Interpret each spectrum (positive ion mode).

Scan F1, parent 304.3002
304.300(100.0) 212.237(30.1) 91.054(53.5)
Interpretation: Benzododecinium, CCCCCCCCCCCC[N+](C)(C)Cc1ccccc1 or a close isomer (C21H38N, [M]+). Likely class: Benzene and substituted derivatives. Observed at 10.1 min.
Chance of each structure for C21H38N [M]+: 97% Benzododecinium, CCCCCCCCCCCC[N+](C)(C)Cc1ccccc1 | 3% none of these

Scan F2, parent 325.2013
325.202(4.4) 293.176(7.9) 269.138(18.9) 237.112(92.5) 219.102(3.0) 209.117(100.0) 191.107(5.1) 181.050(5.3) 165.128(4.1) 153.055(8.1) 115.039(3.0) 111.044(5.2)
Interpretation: Mass differences fit C4H8 to 269.138. Assigned ions: 269.138 C14H21O5+, 237.112 C13H17O4+, 209.117 C12H17O3+. Ion C18H29O5+, likely [M+H]+ of C18H28O5; structure open. Observed at 10.1 min.

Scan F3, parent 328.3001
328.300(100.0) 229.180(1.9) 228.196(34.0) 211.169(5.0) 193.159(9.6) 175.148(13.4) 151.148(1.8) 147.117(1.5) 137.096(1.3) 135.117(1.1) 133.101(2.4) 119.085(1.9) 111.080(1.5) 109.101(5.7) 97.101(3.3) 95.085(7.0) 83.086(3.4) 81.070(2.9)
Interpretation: By mass alone: 109.101 C8H13+, 97.101 C7H13+, 95.085 C7H11+, 83.086 C6H11+, 81.070 C6H9+. Formula: undetermined. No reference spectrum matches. Observed at 10.3 min.

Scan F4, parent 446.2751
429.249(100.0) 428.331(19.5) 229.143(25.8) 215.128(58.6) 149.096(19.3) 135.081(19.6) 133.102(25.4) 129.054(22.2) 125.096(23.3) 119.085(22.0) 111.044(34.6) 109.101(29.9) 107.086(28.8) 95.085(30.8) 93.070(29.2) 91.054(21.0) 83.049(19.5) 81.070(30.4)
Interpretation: Mass differences fit NH3 to 429.249. The ion is C22H40NO8+. This scan alone may not settle the call. Observed at 10.3 min.

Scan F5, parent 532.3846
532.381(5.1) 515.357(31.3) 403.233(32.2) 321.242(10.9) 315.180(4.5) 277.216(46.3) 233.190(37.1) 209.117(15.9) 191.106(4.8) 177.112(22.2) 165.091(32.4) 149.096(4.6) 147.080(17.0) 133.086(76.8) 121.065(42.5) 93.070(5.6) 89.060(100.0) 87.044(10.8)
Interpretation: Mass differences fit NH3 to 515.357. Assigned ions: 277.216 C18H29O2+, 121.065 C8H9O+. [M+NH4]+ of C28H50O8, probably CC(C)(C)CC(C)(C)c1ccc(OCCOCCOCCOCCOCCOCCOCCO)cc1. Likely class: Benzene and substituted derivatives. Observed at 10.4 min.
Chance of each structure for C28H50O8 [M+NH4]+: 74% CC(C)(C)CC(C)(C)c1ccc(OCCOCCOCCOCCOCCOCCOCCO)cc1 | 26% none of these

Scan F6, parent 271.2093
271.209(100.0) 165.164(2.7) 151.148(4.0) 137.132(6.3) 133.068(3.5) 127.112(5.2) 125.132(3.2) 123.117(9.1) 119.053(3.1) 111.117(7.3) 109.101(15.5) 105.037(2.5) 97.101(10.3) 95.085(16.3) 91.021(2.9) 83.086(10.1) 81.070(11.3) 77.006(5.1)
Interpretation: Fragments: 109.101 C8H13+, 97.101 C7H13+, 95.085 C7H11+, 81.070 C6H9+. Ion C16H31OS+, likely [M+H]+ of C16H30OS; structure open. Observed at 10.4 min.

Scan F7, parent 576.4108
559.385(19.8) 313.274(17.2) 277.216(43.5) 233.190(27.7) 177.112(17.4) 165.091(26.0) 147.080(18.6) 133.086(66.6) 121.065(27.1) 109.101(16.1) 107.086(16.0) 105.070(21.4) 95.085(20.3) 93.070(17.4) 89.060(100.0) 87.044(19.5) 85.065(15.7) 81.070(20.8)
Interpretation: Main product ions: 133.086 C6H13O3+, 89.060 C4H9O2+. Tentatively CCCCCCCCc1ccc(OCCOCCOCCOCCOCCOCCOCCOCCO)cc1 or a related isomer (C30H54O9, [M+NH4]+). Observed at 10.4 min.
Chance of each structure for C30H54O9 [M+NH4]+: 30% Anapoe-X-114, CC(C)(C)CC(C)(C)c1ccc(OCCOCCOCCOCCOCCOCCOCCOCCO)cc1 | 11% CCCCCCCCc1ccc(OCCOCCOCCOCCOCCOCCOCCOCCO)cc1 | 59% none of these

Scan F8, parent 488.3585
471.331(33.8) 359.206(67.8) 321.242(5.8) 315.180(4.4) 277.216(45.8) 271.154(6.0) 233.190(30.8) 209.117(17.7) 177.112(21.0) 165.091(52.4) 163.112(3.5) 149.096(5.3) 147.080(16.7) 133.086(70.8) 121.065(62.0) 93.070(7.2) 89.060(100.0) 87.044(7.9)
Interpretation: Mass differences fit NH3 to 471.331. Main product ions: 359.206 C18H31O7+, 165.091 C10H13O2+, 121.065 C8H9O+. [M+NH4]+ of C26H46O7, probably CC(C)(C)CC(C)(C)c1ccc(OCCOCCOCCOCCOCCOCCO)cc1. Observed at 10.4 min.
Chance of each structure for C26H46O7 [M+NH4]+: 78% CC(C)(C)CC(C)(C)c1ccc(OCCOCCOCCOCCOCCOCCO)cc1 | 22% none of these

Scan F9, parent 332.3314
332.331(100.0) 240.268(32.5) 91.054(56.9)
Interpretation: Peaks explained: 240.268 C16H34N+, 91.054 C7H7+. Tentatively Benzyl-dimethyl-tetradecylammonium, CCCCCCCCCCCCCC[N+](C)(C)Cc1ccccc1 or a related isomer (C23H42N, [M]+). Observed at 10.5 min.
Chance of each structure: 60% Benzyl-dimethyl-tetradecylammonium, CCCCCCCCCCCCCC[N+](C)(C)Cc1ccccc1 as [M]+ | 3% Piptamine(antibiotic), CCCCCCCCCCCCCCCN(C)Cc1ccccc1 as [M+H]+ | 3% N-benzylhexadecan-1-amine, CCCCCCCCCCCCCCCCNCc1ccccc1 as [M+H]+ | 34% none of these

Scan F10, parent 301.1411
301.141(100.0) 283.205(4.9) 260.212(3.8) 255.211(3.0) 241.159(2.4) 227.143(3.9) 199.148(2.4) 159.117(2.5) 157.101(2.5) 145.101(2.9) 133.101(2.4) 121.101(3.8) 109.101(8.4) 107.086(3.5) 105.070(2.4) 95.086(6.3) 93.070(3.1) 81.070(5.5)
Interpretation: Main product ions: 109.101 C8H13+, 95.086 C7H11+, 81.070 C6H9+. Tentative composition C16H22NaO4+. Observed at 10.6 min.

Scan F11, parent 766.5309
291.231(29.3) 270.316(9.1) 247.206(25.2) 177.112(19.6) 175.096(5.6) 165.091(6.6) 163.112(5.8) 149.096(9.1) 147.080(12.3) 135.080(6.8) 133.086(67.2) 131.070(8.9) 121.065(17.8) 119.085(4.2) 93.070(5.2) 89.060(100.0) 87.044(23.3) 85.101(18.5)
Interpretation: Peaks explained: 133.086 C6H13O3+, 89.060 C4H9O2+. Tentatively CCCCCCCCCc1ccc(OCCOCCOCCOCCOCCOCCOCCOCCOCCOCCOCCOCCO)cc1 or a related isomer (C39H72O13, [M+NH4]+). Observed at 10.6 min.
Chance of each structure for C39H72O13 [M+NH4]+: 33% CCCCCCCCCc1ccc(OCCOCCOCCOCCOCCOCCOCCOCCOCCOCCOCCOCCO)cc1 | 4% CCCCCCC(C)(C)c1ccc(OCCOCCOCCOCCOCCOCCOCCOCCOCCOCCOCCOCCO)cc1 | 63% none of these

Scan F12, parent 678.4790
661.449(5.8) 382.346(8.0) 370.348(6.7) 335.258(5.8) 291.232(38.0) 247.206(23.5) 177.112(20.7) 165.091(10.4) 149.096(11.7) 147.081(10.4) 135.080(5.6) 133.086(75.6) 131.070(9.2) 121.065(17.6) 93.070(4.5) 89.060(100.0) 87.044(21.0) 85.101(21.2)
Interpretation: Fragments: 133.086 C6H13O3+, 89.060 C4H9O2+. Tentatively CCCCCCCCCc1ccc(OCCOCCOCCOCCOCCOCCOCCOCCOCCOCCO)cc1 or a related isomer (C35H64O11, [M+NH4]+). Observed at 10.7 min.
Chance of each structure for C35H64O11 [M+NH4]+: 18% CCCCCCCCCc1ccc(OCCOCCOCCOCCOCCOCCOCCOCCOCCOCCO)cc1 | 14% CCCCCCC(C)(C)c1ccc(OCCOCCOCCOCCOCCOCCOCCOCCOCCOCCO)cc1 | 6% CC(C)CC(C)CC(C)c1ccc(OCCOCCOCCOCCOCCOCCOCCOCCOCCOCCO)cc1 | 62% none of these

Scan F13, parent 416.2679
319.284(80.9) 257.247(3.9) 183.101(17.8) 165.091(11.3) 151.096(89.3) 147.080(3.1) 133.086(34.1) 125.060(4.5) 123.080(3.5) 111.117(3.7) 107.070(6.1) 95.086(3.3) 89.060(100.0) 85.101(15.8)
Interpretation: Fragment formulas: 151.096 C6H15O4+, 89.060 C4H9O2+. Tentatively 2-[2-(2-dodecoxyethoxy)ethoxy]ethyl hydrogen sulfate, CCCCCCCCCCCCOCCOCCOCCOS(=O)(=O)O or a related isomer (C18H38O7S, [M+NH4]+). Likely class: Organic sulfuric acids and derivatives. Observed at 10.7 min.
Chance of each structure for C18H38O7S [M+NH4]+: 69% 2-[2-(2-dodecoxyethoxy)ethoxy]ethyl hydrogen sulfate, CCCCCCCCCCCCOCCOCCOCCOS(=O)(=O)O | 31% none of these

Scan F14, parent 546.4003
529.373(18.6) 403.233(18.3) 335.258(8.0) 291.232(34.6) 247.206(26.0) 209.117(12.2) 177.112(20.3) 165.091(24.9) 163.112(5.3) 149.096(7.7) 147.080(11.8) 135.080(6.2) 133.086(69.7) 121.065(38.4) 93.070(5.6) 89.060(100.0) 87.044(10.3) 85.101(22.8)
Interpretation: Mass differences fit NH3 to 529.373. Peaks explained: 529.373 C29H53O8+, 291.232 C19H31O2+, 247.206 C17H27O+, 165.091 C10H13O2+, 121.065 C8H9O+, 85.101 C6H13+. Tentatively CCCCCCCCCc1ccc(OCCOCCOCCOCCOCCOCCOCCO)cc1 or a related isomer (C29H52O8, [M+NH4]+). Observed at 10.7 min.
Chance of each structure for C29H52O8 [M+NH4]+: 22% CCCCCCCCCc1ccc(OCCOCCOCCOCCOCCOCCOCCO)cc1 | 18% CCCCCCC(C)(C)c1ccc(OCCOCCOCCOCCOCCOCCOCCO)cc1 | 60% none of these

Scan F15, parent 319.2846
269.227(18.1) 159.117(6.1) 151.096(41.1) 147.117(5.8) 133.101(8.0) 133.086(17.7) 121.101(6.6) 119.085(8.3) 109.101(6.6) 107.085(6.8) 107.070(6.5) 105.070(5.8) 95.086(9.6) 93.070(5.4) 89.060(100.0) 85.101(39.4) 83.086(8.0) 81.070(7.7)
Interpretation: Peaks explained: 151.096 C6H15O4+, 95.086 C7H11+, 85.101 C6H13+. [M+H]+ of C18H38O4; probably Triethylene Glycol Monododecyl Ether, CCCCCCCCCCCCOCCOCCOCCO or a near isomer. Likely class: Organooxygen compounds. Observed at 10.7 min.
Chance of each structure for C18H38O4 [M+H]+: 75% Triethylene Glycol Monododecyl Ether, CCCCCCCCCCCCOCCOCCOCCO | 25% none of these

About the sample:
Source given for the study: environmental samples
Acquired on: Q Exactive
Study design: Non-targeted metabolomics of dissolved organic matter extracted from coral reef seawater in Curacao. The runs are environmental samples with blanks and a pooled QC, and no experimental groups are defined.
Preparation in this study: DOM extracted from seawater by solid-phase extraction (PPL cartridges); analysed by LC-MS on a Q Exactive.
Extract: solid-phase extraction (PPL)
Setting: coral reef
Method: Q Exactive LC-MS
Material: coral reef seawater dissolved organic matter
Dataset: DOM - Curacao Coral Reef
